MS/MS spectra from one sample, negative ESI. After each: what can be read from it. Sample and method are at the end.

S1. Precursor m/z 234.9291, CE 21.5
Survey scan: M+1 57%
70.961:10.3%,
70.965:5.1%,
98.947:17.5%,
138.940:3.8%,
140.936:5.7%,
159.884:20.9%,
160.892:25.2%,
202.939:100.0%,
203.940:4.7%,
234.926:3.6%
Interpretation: Reads as inorganic or metal-containing ion. Retention time: 35.4 min.

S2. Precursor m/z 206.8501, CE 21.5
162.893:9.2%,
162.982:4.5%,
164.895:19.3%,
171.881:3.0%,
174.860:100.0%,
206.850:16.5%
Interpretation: Reads as inorganic or metal-containing ion. Retention time: 35.3 min.

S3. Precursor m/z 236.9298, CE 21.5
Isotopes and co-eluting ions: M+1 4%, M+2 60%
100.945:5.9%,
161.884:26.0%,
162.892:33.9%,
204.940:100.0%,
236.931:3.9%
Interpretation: Reads as inorganic or metal-containing ion. Retention time: 35.4 min.

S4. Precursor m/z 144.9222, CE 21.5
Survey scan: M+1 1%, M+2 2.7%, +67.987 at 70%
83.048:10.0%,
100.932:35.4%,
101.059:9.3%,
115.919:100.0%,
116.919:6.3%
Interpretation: Reads as inorganic or metal-containing ion. Retention time: 35.4 min.

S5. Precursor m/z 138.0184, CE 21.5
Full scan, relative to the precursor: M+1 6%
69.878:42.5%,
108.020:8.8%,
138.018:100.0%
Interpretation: Reads as inorganic or metal-containing ion. A better scan would help confirm this. Retention time: 35.4 min.

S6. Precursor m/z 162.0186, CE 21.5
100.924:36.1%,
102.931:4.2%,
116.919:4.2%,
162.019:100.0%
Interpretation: Reads as inorganic or metal-containing ion. A better scan would help confirm this. The spectrum may be mixed. Retention time: 35.4 min.

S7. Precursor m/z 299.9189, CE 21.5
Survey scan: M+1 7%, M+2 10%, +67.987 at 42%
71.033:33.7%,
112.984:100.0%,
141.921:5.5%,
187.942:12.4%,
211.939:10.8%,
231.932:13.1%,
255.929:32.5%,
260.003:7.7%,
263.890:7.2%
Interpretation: Reads as inorganic or metal-containing ion. Retention time: 35.4 min.

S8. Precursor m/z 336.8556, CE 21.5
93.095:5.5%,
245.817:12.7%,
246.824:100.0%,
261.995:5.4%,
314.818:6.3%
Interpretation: Reads as inorganic or metal-containing ion. Retention time: 35.4 min.

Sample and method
Organism: Solanum lycopersicum
Mass spectrometer: Thermo Q Exactive Plus Orbitrap
Extract: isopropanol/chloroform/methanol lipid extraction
Method: C30 reversed phase, negative mode
Strain: Moneymaker
Treatment: hypoxia (48 h waterlogging)
Material: roots
Sample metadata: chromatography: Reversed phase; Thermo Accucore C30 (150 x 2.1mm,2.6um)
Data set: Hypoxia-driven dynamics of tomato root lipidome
